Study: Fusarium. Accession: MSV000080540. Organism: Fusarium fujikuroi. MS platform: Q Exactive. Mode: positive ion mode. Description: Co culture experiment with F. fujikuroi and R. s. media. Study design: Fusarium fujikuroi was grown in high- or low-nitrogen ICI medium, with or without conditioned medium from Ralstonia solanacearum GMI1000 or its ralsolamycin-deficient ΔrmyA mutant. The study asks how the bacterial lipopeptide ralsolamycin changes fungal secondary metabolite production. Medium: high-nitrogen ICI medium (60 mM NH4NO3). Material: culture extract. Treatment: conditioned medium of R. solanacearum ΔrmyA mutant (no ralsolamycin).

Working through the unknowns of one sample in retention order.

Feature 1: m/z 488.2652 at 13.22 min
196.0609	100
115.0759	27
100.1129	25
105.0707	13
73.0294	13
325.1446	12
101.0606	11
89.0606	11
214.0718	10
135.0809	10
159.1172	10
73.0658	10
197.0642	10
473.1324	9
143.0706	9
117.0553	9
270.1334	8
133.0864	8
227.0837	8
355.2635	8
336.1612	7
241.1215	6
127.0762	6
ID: Candidate ion formulas, none certain: C27H38NO7+ (score 0.57, explains 88%). Under C27H38NO7+: main product ions: 355.2635 C24H35O2+, 325.1446 C20H21O4+, 270.1334 C13H20NO5+, 214.0718 C9H12NO5+, 196.0609 C9H10NO4+, 159.1172 C12H15+, 135.0809 C9H11O+, 127.0762 C7H11O2+, 117.0553 C5H9O3+, 115.0759 C6H11O2+, 105.0707 C8H9+, 101.0606 C5H9O2+, 73.0658 C4H9O+, 73.0294 C3H5O2+.

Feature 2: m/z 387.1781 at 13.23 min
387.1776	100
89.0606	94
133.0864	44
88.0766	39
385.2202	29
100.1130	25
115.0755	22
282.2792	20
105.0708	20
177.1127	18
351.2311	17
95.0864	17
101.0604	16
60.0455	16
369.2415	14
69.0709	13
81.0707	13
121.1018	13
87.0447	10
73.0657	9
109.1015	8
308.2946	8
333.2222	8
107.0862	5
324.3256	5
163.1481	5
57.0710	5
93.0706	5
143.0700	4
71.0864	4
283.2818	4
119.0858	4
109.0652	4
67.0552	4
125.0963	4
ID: Ion formula probably C20H28NaO6+. Estimated probability 0.60.
Assigned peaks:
- 387.1776 = C20H28NaO6+ precursor
- 177.1127 = C8H17O4+
- 163.1481 = C12H19+
- 133.0864 = C6H13O3+
- 125.0963 = C8H13O+
- 121.1018 = C9H13+
- 119.0858 = C9H11+
- 115.0755 = C6H11O2+
- 109.1015 = C8H13+
- 109.0652 = C7H9O+
- 107.0862 = C8H11+
- 105.0708 = C8H9+
- 101.0604 = C5H9O2+
- 95.0864 = C7H11+
- 93.0706 = C7H9+
- 89.0606 = C4H9O2+
- 87.0447 = C4H7O2+
- 81.0707 = C6H9+
- 73.0657 = C4H9O+
- 71.0864 = C5H11+
- 69.0709 = C5H9+
- 67.0552 = C5H7+
- 57.0710 = C4H9+

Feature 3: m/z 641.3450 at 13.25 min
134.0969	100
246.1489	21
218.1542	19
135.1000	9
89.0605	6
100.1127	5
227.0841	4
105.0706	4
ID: Low-mass fragments fit 134.0969 C9H12N+, 89.0605 C4H9O2+.
